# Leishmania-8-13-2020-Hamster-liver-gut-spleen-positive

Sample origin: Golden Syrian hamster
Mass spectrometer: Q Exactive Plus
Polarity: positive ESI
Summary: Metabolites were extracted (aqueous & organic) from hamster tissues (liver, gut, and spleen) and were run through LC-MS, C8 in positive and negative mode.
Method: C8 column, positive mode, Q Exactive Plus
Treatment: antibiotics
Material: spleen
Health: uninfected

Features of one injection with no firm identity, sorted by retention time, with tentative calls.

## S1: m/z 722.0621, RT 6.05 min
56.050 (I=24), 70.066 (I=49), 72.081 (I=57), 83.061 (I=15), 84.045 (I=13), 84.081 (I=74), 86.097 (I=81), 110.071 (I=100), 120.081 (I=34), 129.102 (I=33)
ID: Small ions: 120.081 C8H10N+, 86.097 C5H12N+, 84.081 C5H10N+, 84.045 C4H6NO+, 83.061 C4H7N2+, 72.081 C4H10N+, 70.066 C4H8N+, 56.050 C3H6N+. No confident formula. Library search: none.

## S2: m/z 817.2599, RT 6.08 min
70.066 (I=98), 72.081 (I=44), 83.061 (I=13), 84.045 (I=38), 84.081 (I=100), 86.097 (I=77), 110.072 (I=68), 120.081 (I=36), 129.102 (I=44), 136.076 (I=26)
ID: Small ions: 120.081 C8H10N+, 86.097 C5H12N+, 84.081 C5H10N+, 84.045 C4H6NO+, 83.061 C4H7N2+, 72.081 C4H10N+, 70.066 C4H8N+. No confident formula. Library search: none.

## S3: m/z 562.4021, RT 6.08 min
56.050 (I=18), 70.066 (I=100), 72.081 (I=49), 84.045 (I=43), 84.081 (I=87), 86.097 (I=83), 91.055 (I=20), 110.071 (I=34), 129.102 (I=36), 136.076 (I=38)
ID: Small ions: 91.055 C7H7+, 86.097 C5H12N+, 84.081 C5H10N+, 84.045 C4H6NO+, 72.081 C4H10N+, 70.066 C4H8N+, 56.050 C3H6N+. No confident formula. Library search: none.

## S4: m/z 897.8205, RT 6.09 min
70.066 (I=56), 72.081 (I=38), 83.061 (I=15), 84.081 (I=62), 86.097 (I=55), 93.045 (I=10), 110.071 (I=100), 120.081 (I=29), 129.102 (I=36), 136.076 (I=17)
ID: Small ions: 120.081 C8H10N+, 93.045 C5H5N2+, 86.097 C5H12N+, 84.081 C5H10N+, 83.061 C4H7N2+, 72.081 C4H10N+, 70.066 C4H8N+. No confident formula. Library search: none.

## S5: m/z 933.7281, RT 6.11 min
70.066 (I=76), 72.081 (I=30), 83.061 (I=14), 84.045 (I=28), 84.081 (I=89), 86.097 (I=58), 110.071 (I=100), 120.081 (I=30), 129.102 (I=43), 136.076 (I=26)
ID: Small ions: 120.081 C8H10N+, 86.097 C5H12N+, 84.081 C5H10N+, 84.045 C4H6NO+, 83.061 C4H7N2+, 72.081 C4H10N+, 70.066 C4H8N+. No confident formula. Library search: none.
